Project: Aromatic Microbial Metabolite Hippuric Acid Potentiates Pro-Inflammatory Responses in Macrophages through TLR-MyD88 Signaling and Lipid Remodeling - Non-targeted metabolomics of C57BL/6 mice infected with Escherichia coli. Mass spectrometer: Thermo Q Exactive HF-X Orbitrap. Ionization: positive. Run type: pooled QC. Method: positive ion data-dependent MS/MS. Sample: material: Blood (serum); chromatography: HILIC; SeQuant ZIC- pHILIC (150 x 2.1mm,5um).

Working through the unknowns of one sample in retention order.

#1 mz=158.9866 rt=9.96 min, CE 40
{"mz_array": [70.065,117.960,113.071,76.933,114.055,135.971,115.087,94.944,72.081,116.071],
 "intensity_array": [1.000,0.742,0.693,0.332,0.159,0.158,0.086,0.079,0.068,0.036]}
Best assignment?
Reads as chromium adduct ion (CrC3H6N3Na+). This scan alone may not settle the call. The spectrum may be mixed.

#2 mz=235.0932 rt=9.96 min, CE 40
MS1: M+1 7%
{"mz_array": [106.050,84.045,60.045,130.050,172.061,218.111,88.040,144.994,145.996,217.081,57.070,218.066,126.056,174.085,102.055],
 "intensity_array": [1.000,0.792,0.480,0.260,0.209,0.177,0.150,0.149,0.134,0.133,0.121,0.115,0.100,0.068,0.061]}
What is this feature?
Tentatively H-glu-ser-oh, NC(CCC(=O)O)C(=O)NC(CO)C(=O)O or a related isomer (C8H14N2O6, [M+H]+). Class: Carboxylic acids and derivatives.
Possible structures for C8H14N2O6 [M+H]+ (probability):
  H-glu-ser-oh, NC(CCC(=O)O)C(=O)NC(CO)C(=O)O, p=66%
  NC(CCC(=O)NC(CO)C(=O)O)C(=O)O, p=3%
  none of these, p=31%
Peaks:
  57.070 C4H9+
  60.045 C2H6NO+
  84.045 C4H6NO+
  88.040 C3H6NO2+
  102.055 C4H8NO2+
  106.050 C3H8NO3+
  126.056 C6H8NO2+
  130.050 C5H8NO3+
  145.996 C3H2N2O5+•
  172.061 C7H10NO4+ (CH5NO2 lost)
  218.066 C8H12NO6+ (NH3 lost)

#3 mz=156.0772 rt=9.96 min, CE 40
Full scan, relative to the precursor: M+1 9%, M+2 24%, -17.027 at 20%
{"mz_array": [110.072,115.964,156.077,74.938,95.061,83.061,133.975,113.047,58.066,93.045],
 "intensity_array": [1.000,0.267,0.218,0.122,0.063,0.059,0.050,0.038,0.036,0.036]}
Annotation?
Likely histidine, NC(Cc1c[nH]cn1)C(=O)O or a close isomer (C6H9N3O2, [M+H]+). Class: Carboxylic acids and derivatives.
Possible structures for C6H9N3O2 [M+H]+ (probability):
  histidine, NC(Cc1c[nH]cn1)C(=O)O, p=42%
  none of these, p=58%
Peaks:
  83.061 C4H7N2+ (C2H3NO2 lost)
  95.061 C5H7N2+ (CH3NO2 lost)
  110.072 C5H8N3+ (CH2O2 lost)
  156.077 C6H10N3O2+ (precursor)

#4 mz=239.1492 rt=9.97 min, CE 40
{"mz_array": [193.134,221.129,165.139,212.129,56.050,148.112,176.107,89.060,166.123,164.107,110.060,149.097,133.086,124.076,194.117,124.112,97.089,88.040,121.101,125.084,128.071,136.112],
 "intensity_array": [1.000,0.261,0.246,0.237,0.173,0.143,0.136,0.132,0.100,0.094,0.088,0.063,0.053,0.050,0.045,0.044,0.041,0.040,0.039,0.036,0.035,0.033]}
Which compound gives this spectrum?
Small ions: 166.123 C10H16NO+, 165.139 C10H17N2+, 164.107 C10H14NO+, 133.086 C6H13O3+, 110.060 C6H8NO+, 89.060 C4H9O2+, 56.050 C3H6N+. The spectrum may be mixed.

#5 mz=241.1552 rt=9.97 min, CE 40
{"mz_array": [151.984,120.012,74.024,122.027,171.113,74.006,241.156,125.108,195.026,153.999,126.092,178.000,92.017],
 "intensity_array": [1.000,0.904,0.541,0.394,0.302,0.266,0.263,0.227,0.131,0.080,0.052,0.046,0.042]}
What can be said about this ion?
Ion formula C12H21N2O3+; adduct and structure open. Another ion of the same compound would help confirm this. Some main peaks are unassigned, so the spectrum may be mixed. The spectrum may be mixed.

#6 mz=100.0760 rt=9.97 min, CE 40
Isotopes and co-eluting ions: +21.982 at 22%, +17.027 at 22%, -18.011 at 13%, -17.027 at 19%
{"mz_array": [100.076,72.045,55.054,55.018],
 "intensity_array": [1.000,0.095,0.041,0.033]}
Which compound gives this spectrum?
Likely formula C5H9NO ([M+H]+, ion C5H10NO+).
Possible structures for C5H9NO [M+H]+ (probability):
  Butyl isocyanate, CCCCN=C=O, p=41%
  4-ethyl-4,5-dihydro-1,3-oxazole, CCC1COC=N1, p=5%
  none of these, p=54%
Peaks:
  55.018 C3H3O+ (C2H7N lost)
  55.054 C4H7+ (CH3NO lost)
  72.045 C3H6NO+ (C2H4 lost)
  100.076 C5H10NO+ (precursor)

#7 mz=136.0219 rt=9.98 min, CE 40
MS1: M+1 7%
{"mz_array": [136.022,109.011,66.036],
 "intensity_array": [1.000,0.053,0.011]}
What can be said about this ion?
Ion formula C7H6NS+; adduct and structure open. This scan alone may not settle the call.
Peaks:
  109.011 C6H5S+ (HCN lost)
  136.022 C7H6NS+ (precursor)

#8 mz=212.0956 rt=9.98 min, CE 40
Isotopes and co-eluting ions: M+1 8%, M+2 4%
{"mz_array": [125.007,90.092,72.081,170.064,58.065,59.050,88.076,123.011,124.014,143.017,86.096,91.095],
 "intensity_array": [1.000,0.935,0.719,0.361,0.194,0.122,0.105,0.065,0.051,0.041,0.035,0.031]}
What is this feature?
Likely formula C7H17NO4S ([M+H]+, ion C7H18NO4S+). Class: Organic sulfonic acids and derivatives.
Possible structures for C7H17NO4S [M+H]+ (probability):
  C[N+](C)(CCO)CCCS(=O)(=O)[O-], p=36%
  CCN(CCO)CCCS(=O)(=O)O (in silico), p=4%
  none of these, p=60%
Peaks:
  58.065 C3H8N+
  59.050 C3H7O+
  72.081 C4H10N+
  88.076 C4H10NO+
  90.092 C4H12NO+
  123.011 C3H7O3S+ (C4H11NO lost)

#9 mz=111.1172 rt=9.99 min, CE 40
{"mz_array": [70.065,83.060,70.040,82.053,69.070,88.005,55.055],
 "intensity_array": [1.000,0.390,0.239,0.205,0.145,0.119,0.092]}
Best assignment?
Small ions: 69.070 C5H9+, 55.055 C4H7+. The spectrum may be mixed.

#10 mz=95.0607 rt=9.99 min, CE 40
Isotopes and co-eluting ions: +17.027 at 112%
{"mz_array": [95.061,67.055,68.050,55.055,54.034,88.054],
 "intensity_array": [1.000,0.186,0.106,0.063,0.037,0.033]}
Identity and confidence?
Likely formula C5H6N2 ([M+H]+, ion C5H7N2+).

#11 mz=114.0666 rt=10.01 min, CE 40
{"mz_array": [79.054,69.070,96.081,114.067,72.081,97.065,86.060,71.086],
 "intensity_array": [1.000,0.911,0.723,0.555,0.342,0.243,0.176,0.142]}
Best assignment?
Ion formula C4H8N3O+; adduct and structure open. Another ion of the same compound would help confirm this. The spectrum may be mixed.

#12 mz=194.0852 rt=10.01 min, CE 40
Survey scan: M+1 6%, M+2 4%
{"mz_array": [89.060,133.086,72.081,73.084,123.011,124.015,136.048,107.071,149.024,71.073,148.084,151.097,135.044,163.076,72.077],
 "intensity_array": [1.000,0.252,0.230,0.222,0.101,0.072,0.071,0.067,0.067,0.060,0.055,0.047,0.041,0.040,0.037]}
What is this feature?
Best ion formula, uncertain: C7H16NO3S+.
Peaks:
  72.081 C4H10N+
  89.060 C4H9O2+
  107.071 C4H11O3+ (C3H5NS lost)
  123.011 C3H7O3S+ (C4H9N lost)
  133.086 C6H13O3+ (CH3NS lost)

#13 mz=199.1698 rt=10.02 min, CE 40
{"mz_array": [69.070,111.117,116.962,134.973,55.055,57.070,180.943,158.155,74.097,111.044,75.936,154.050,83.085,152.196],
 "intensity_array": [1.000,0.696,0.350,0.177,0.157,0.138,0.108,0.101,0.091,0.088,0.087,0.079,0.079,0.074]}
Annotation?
Best ion formula, uncertain: C12H23O2+. This spectrum alone may not be enough to confirm it. The spectrum may be mixed.
Possible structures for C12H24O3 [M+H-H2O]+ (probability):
  CC(C)C(=O)OCC(C)(C)C(O)C(C)C, p=12%
  none of these, p=88%
Peaks:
  55.055 C4H7+
  57.070 C4H9+
  69.070 C5H9+
  83.085 C6H11+
  111.117 C8H15+ (C4H8O2 lost)

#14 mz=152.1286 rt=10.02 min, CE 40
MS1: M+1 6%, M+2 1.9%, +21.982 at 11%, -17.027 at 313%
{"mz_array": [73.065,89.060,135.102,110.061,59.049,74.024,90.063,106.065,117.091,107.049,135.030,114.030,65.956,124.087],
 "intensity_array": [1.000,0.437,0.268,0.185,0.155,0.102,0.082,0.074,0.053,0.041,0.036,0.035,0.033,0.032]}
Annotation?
Tentatively 2-(2-Ethoxyethoxy)ethanol, CCOCCOCCO or a related isomer (C6H14O3, [M+NH4]+). Class: Organooxygen compounds.
Possible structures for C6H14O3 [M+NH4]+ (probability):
  2-(2-Ethoxyethoxy)ethanol, CCOCCOCCO, p=47%
  none of these, p=53%
Peaks:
  59.049 C3H7O+ (C3H11NO2 lost)
  73.065 C4H9O+ (C2H9NO2 lost)
  89.060 C4H9O2+ (C2H9NO lost)
  117.091 C6H13O2+ (H2O + NH3 lost)
  135.102 C6H15O3+ (NH3 lost)

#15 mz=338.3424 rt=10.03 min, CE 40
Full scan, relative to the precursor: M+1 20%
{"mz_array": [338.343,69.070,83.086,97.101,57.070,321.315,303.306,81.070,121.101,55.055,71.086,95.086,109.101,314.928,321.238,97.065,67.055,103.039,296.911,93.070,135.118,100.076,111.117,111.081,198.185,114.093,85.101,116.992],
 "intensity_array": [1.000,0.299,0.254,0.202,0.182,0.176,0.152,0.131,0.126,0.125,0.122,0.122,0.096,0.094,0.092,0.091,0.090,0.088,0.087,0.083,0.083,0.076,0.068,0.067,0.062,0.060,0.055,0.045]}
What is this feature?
Ion formula C22H44NO+; adduct and structure open. This scan alone may not settle the call.
Peaks:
  55.055 C4H7+
  57.070 C4H9+
  67.055 C5H7+
  69.070 C5H9+
  71.086 C5H11+
  81.070 C6H9+
  83.086 C6H11+
  85.101 C6H13+
  93.070 C7H9+
  95.086 C7H11+
  97.065 C6H9O+
  97.101 C7H13+
  100.076 C5H10NO+
  109.101 C8H13+
  111.081 C7H11O+
  111.117 C8H15+
  121.101 C9H13+
  135.118 C10H15+
  303.306 C22H39+ (H2O + NH3 lost)
  321.315 C22H41O+ (NH3 lost)
  338.343 C22H44NO+ (precursor)

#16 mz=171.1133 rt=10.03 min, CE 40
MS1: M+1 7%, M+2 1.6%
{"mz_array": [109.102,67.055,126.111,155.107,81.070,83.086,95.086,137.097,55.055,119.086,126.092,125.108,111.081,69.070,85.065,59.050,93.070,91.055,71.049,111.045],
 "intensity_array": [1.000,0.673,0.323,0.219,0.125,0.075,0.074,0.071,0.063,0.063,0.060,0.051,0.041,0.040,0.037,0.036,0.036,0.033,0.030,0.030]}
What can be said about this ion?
Ion formula C8H15N2O2+; adduct and structure open.

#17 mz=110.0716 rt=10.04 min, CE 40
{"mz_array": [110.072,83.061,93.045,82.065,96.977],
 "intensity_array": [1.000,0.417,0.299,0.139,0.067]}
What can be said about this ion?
[M+H]+ of C5H7N3; best candidate, uncertain: 2,3-Diaminopyridine, Nc1cccnc1N. Class: Pyridines and derivatives.
Possible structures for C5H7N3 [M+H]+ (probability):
  2,3-Diaminopyridine, Nc1cccnc1N, p=68%
  2,4-diaminopyridine, Nc1ccnc(N)c1, p=6%
  none of these, p=26%
Peaks:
  83.061 C4H7N2+ (HCN lost)
  93.045 C5H5N2+ (NH3 lost)
  110.072 C5H8N3+ (precursor)

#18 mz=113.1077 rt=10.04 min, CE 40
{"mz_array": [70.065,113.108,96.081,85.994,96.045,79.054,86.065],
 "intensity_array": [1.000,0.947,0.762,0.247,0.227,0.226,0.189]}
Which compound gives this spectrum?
Likely formula C6H12N2 ([M+H]+, ion C6H13N2+). This scan alone may not settle the call. The spectrum may be mixed.
Possible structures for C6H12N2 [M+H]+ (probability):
  6-aminohexanenitrile, N#CCCCCCN, p=12%
  none of these, p=88%
Peaks:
  70.065 C4H8N+ (C2H5N lost)
  96.081 C6H10N+ (NH3 lost)
  113.108 C6H13N2+ (precursor)

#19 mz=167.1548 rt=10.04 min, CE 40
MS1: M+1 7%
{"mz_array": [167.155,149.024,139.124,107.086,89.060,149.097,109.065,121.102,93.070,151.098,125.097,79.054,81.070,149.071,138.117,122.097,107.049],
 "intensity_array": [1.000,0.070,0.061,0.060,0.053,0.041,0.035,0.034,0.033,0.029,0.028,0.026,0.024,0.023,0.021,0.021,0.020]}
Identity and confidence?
Ion formula C10H19N2+; adduct and structure open.
